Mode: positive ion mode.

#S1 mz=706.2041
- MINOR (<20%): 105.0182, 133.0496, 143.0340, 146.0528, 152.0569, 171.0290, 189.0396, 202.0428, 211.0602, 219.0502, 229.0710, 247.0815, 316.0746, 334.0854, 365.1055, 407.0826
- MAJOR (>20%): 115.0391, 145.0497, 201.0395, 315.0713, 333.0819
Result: Small ions: 171.0290 C7H7O5+, 145.0497 C6H9O4+, 143.0340 C6H7O4+, 115.0391 C5H7O3+. No formula scored well. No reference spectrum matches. It comes off at 0.6 min.

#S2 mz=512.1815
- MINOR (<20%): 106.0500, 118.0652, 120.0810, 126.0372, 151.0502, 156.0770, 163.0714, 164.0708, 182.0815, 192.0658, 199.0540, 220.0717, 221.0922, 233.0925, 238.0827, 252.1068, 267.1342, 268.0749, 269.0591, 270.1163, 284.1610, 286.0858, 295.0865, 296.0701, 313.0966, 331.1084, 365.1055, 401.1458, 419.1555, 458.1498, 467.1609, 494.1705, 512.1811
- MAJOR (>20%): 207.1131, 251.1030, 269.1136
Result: Likely formula C21H29N5O8S ([M+H]+, ion C21H30N5O8S+). It comes off at 0.7 min.
Peak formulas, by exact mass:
  106.0500: C3H8NO3+
  120.0810: C8H10N+
  126.0372: C6H8NS+
  151.0502: C7H7N2O2+
  164.0708: C9H10NO2+
  182.0815: C9H12NO3+
  192.0658: C10H10NO3+
  207.1131: C11H15N2O2+
  233.0925: C12H13N2O3+
  238.0827: C10H12N3O4+
  251.1030: C12H15N2O4+
  267.1342: C13H19N2O4+
  268.0749: C11H14N3O3S+
  269.1136: C12H17N2O5+
  295.0865: C12H15N4O3S+
  467.1609: C20H27N4O7S+
  494.1705: C21H28N5O7S+
  512.1811: precursor

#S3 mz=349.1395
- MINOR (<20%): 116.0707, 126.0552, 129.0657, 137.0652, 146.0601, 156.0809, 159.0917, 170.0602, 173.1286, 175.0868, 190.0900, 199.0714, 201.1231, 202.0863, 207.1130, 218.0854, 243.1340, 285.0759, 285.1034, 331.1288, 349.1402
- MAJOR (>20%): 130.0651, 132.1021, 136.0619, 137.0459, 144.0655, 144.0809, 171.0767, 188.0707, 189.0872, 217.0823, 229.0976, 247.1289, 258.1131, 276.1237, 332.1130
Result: Likely formula C17H20N2O6 ([M+H]+, ion C17H21N2O6+). It comes off at 1.0 min.
Peak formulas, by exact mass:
  116.0707: C5H10NO2+
  126.0552: C6H8NO2+
  129.0657: C5H9N2O2+
  130.0651: C9H8N+
  132.1021: C6H14NO2+
  144.0655: C6H10NO3+
  144.0809: C10H10N+
  146.0601: C9H8NO+
  156.0809: C11H10N+
  159.0917: C10H11N2+
  170.0602: C11H8NO+
  171.0767: C7H11N2O3+
  175.0868: C10H11N2O+
  188.0707: C11H10NO2+
  189.0872: C7H13N2O4+
  199.0714: C8H11N2O4+
  201.1231: C9H17N2O3+
  202.0863: C12H12NO2+
  207.1130: C11H15N2O2+
  217.0823: C8H13N2O5+
  229.0976: C13H13N2O2+
  258.1131: C15H16NO3+
  276.1237: C15H18NO4+
  285.0759: C16H13O5+
  331.1288: C17H19N2O5+
  332.1130: C17H18NO6+
  349.1402: precursor
Ranked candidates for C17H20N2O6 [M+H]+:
  O=C(O)CCCC(NC(Cc1c[nH]c2ccccc12)C(=O)O)C(=O)O: 0.26
  not listed: 0.74

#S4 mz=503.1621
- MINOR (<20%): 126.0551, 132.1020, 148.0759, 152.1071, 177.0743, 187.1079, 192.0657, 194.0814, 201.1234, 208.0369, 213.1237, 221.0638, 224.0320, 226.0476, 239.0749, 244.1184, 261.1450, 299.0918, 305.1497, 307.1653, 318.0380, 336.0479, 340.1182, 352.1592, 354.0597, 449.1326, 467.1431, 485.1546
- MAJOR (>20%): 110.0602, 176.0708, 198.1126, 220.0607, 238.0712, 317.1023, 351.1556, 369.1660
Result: Likely formula C17H31N2O13P ([M+H]+, ion C17H32N2O13P+). It comes off at 1.0 min.
Peak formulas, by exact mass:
  110.0602: C6H8NO+
  126.0551: C6H8NO2+
  132.1020: C6H14NO2+
  148.0759: C9H10NO+
  176.0708: C10H10NO2+
  192.0657: C10H10NO3+
  194.0814: C10H12NO3+
  198.1126: C10H16NO3+
  208.0369: C6H11NO5P+
  220.0607: C11H10NO4+
  224.0320: C6H11NO6P+
  226.0476: C6H13NO6P+
  238.0712: C11H12NO5+
  244.1184: C11H18NO5+
  261.1450: C11H21N2O5+
  305.1497: C16H21N2O4+
  307.1653: C16H23N2O4+
  317.1023: C13H20NO6P+•
  340.1182: C15H21N2O5P+•
  354.0597: C11H17NO10P+
  449.1326: C17H26N2O10P+
  467.1431: C17H28N2O11P+
Ranked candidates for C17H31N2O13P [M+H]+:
  CC(C)CC(NC(=O)CCC(NCC(=O)C(O)C(O)C(O)COP(=O)(O)O)C(=O)O)C(=O)O (in silico): 0.08
  CCC(C)C(NC(=O)CCC(NCC(=O)C(O)C(O)C(O)COP(=O)(O)O)C(=O)O)C(=O)O (in silico): 0.04
  not listed: 0.88

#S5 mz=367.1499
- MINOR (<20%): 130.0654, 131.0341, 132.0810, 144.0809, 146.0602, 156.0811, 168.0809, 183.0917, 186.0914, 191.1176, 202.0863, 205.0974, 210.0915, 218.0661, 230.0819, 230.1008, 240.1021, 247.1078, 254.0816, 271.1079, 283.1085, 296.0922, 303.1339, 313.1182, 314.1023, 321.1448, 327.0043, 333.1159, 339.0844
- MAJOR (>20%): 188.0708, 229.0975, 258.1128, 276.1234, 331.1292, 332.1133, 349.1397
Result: Likely 1-beta-D-Glucopyranosyl-L-tryptophan, NC(Cc1cn(C2OC(CO)C(O)C(O)C2O)c2ccccc12)C(=O)O or a close isomer (C17H22N2O7, [M+H]+). It comes off at 1.1 min.
Peak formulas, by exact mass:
  130.0654: C9H8N+
  131.0341: C5H7O4+
  132.0810: C9H10N+
  144.0809: C10H10N+
  146.0602: C9H8NO+
  156.0811: C11H10N+
  183.0917: C12H11N2+
  188.0708: C11H10NO2+
  202.0863: C12H12NO2+
  218.0661: C8H12NO6+
  229.0975: C13H13N2O2+
  230.0819: C13H12NO3+
  254.0816: C15H12NO3+
  258.1128: C15H16NO3+
  271.1079: C15H15N2O3+
  276.1234: C15H18NO4+
  283.1085: C16H15N2O3+
  296.0922: C17H14NO4+
  303.1339: C16H19N2O4+
  313.1182: C17H17N2O4+
  314.1023: C17H16NO5+
  331.1292: C17H19N2O5+
  332.1133: C17H18NO6+
  349.1397: C17H21N2O6+
Ranked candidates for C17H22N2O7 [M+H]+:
  Tryptophan 2-C-mannoside, NC(Cc1c(C2OC(CO)C(O)C(O)C2O)[nH]c2ccccc12)C(=O)O: 0.30
  1-beta-D-Glucopyranosyl-L-tryptophan, NC(Cc1cn(C2OC(CO)C(O)C(O)C2O)c2ccccc12)C(=O)O: 0.22
  O=C(O)C1Cc2c([nH]c3ccccc23)C(C(O)C(O)C(O)C(O)CO)N1: 0.03
  not listed: 0.45

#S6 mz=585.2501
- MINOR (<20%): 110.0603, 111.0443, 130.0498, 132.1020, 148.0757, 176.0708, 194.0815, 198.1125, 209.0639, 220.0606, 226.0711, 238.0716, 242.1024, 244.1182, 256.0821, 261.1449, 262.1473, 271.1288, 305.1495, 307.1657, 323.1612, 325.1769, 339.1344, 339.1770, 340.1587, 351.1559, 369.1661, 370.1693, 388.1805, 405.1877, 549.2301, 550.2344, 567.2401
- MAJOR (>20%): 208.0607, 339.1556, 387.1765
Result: Likely formula C23H40N2O15 ([M+H]+, ion C23H41N2O15+). It comes off at 1.2 min.
Peak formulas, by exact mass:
  110.0603: C6H8NO+
  111.0443: C6H7O2+
  132.1020: C6H14NO2+
  176.0708: C10H10NO2+
  198.1125: C10H16NO3+
  208.0607: C10H10NO4+
  220.0606: C11H10NO4+
  238.0716: C11H12NO5+
  244.1182: C11H18NO5+
  256.0821: C11H14NO6+
  261.1449: C11H21N2O5+
  271.1288: C12H19N2O5+
  307.1657: C16H23N2O4+
  387.1765: C17H27N2O8+
  405.1877: C17H29N2O9+
  549.2301: C23H37N2O13+

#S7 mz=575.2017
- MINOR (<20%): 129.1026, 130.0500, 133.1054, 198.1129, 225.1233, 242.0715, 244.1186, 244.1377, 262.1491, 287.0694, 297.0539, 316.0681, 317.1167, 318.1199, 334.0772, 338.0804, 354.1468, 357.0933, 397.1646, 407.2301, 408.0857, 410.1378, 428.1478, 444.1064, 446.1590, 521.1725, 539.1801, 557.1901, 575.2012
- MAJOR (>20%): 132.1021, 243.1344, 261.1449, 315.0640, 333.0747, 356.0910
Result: Mass differences fit C5H7NO3 to 446.1590. Small ions: 132.1021 C6H14NO2+. No formula scored well. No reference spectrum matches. It comes off at 1.2 min.

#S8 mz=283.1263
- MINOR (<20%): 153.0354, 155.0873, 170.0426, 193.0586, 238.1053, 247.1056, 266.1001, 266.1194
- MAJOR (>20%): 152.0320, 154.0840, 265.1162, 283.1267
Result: [M+Na]+ of C11H20N2O5; a weak lead is gamma-Glutamylleucine, CC(C)CC(NC(=O)CCC(N)C(=O)O)C(=O)O or something close to it. It comes off at 1.2 min.
Peak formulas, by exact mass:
  152.0320: C5H7NNaO3+
  154.0840: C6H13NNaO2+
  170.0426: C5H9NNaO4+
  238.1053: C10H17NNaO4+
  265.1162: C11H18N2NaO4+
  266.1001: C11H17NNaO5+
  283.1267: precursor
Ranked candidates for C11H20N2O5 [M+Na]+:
  gamma-Glutamylleucine, CC(C)CC(NC(=O)CCC(N)C(=O)O)C(=O)O: 0.15
  gamma-Glu-Ile, CCC(C)C(NC(=O)CCC(N)C(=O)O)C(=O)O: 0.05
  not listed: 0.80

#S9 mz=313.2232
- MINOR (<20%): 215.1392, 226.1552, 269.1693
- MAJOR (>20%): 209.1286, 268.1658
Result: Mass differences fit C2H7N to 268.1658. Tentative formulas, best first: C15H29N4O3+, score 0.58. The first would be C15H28N4O3 as [M+H]+. Assuming C15H29N4O3+: fragments: 268.1658 C13H22N3O3+, 226.1552 C11H20N3O2+, 209.1286 C11H17N2O2+. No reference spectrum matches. It comes off at 1.3 min.

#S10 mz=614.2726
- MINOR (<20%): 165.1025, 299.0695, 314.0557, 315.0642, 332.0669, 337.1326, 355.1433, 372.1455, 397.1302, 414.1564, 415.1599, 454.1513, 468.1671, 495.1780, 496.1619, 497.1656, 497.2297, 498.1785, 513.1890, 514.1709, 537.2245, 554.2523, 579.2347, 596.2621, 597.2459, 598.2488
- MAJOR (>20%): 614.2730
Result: Mass differences fit NH3 to 597.2459, H2O to 596.2621. No formula scored well. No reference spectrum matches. It comes off at 1.3 min.

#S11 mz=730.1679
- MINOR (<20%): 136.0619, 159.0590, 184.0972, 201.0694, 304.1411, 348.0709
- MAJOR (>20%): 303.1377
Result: [M+H]+ of C23H37N7O14P2S, probably 3'-dephospho-acetyl-coenzyme A, CC(=O)SCCNC(=O)CCNC(=O)C(O)C(C)(C)COP(=O)(O)OP(=O)(O)OCC1OC(n2cnc3c(N)ncnc32)C(O)C1O. It comes off at 1.4 min.
Peak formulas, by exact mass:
  136.0619: C5H6N5+ protonated adenine
  159.0590: C6H11N2OS+
Ranked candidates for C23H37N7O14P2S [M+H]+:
  3'-dephospho-acetyl-coenzyme A, CC(=O)SCCNC(=O)CCNC(=O)C(O)C(C)(C)COP(=O)(O)OP(=O)(O)OCC1OC(n2cnc3c(N)ncnc32)C(O)C1O: 0.72
  not listed: 0.28

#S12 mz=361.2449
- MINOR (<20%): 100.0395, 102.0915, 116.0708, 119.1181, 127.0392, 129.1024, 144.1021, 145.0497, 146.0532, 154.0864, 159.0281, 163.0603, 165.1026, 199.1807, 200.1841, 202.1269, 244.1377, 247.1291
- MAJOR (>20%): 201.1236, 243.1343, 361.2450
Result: Tentatively CC(=O)N(O)CCCCCNC(=O)CCC(=O)N(O)CCCCCN (C16H32N4O5, [M+H]+). Likely class: Fatty Acyls. It comes off at 1.4 min.
Peak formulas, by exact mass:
  102.0915: C5H12NO+
  127.0392: C6H7O3+
  144.1021: C7H14NO2+
  145.0497: C6H9O4+
  165.1026: C9H13N2O+
  199.1807: C11H23N2O+
  201.1236: C9H17N2O3+
  243.1343: C11H19N2O4+
  361.2450: precursor
Ranked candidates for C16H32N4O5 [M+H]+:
  CC(=O)N(O)CCCCCNC(=O)CCC(=O)N(O)CCCCCN: 0.66
  not listed: 0.34

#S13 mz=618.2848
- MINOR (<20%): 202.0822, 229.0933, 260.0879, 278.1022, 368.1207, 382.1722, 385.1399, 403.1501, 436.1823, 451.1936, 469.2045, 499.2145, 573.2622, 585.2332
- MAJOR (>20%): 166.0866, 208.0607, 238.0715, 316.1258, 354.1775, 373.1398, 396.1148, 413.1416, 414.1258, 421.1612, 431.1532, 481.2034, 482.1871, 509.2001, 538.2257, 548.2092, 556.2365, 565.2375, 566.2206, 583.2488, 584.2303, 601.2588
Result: Ion formula probably C23H40N9O11+. It comes off at 1.6 min.
Peak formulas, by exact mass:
  166.0866: C9H12NO2+
  202.0822: C7H12N3O4+
  208.0607: C10H10NO4+
  229.0933: C8H13N4O4+
  238.0715: C11H12NO5+
  260.0879: C9H14N3O6+
  278.1022: C14H16NO5+
  354.1775: C15H24N5O5+
  368.1207: C14H18N5O7+
  396.1148: C15H18N5O8+
  413.1416: C15H21N6O8+
  414.1258: C15H20N5O9+
  431.1532: C15H23N6O9+
  469.2045: C19H29N6O8+
  499.2145: C20H31N6O9+
  509.2001: C21H29N6O9+
  538.2257: C22H32N7O9+
  556.2365: C22H34N7O10+
  565.2375: C23H33N8O9+
  573.2622: C22H37N8O10+
  583.2488: C23H35N8O10+
  601.2588: C23H37N8O11+

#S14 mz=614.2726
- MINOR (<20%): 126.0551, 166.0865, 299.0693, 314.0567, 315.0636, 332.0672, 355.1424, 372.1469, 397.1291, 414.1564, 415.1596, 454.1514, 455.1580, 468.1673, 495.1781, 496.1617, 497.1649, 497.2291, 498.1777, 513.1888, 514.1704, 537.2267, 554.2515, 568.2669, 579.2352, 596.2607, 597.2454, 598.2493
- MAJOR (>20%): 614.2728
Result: Mass differences fit NH3 to 597.2454, H2O to 596.2607, C2H4O2 to 554.2515. Small ions: 166.0865 C9H12NO2+. Tentative formulas, best first: C31H40N3O10+, score 0.20. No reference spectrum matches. It comes off at 1.6 min.

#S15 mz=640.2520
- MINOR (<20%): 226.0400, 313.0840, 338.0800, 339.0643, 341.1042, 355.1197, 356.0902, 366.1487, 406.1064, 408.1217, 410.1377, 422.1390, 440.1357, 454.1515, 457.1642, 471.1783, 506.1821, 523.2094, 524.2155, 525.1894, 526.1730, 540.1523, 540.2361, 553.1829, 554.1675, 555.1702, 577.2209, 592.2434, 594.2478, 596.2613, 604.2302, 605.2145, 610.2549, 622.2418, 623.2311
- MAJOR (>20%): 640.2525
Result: Mass differences fit H2O to 622.2418, H2O + NH3 to 605.2145, CO2 to 596.2613, CH2O2 to 594.2478. No formula scored well. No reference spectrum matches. It comes off at 1.8 min.

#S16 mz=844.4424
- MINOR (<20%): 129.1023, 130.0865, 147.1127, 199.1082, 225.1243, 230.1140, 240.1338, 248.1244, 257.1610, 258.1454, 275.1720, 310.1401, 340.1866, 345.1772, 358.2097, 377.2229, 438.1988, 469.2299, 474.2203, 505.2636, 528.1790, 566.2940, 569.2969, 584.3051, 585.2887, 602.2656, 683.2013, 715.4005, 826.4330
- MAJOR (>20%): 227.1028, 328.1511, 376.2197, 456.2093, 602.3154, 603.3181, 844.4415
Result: Ion formula probably C36H62N9O14+. It comes off at 1.9 min.
Peak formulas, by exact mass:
  129.1023: C6H13N2O+
  147.1127: C6H15N2O2+
  199.1082: C9H15N2O3+
  225.1243: C11H17N2O3+
  227.1028: C10H15N2O4+
  230.1140: C9H16N3O4+
  240.1338: C11H18N3O3+
  258.1454: C11H20N3O4+
  310.1401: C14H20N3O5+
  345.1772: C14H25N4O6+
  584.3051: C25H42N7O9+
  826.4330: C36H60N9O13+
  844.4415: precursor

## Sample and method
Acquired on: Q Exactive
Study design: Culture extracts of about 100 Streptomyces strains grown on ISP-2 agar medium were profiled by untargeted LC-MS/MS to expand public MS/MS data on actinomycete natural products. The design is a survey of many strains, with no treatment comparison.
Run type: pooled QC
Method: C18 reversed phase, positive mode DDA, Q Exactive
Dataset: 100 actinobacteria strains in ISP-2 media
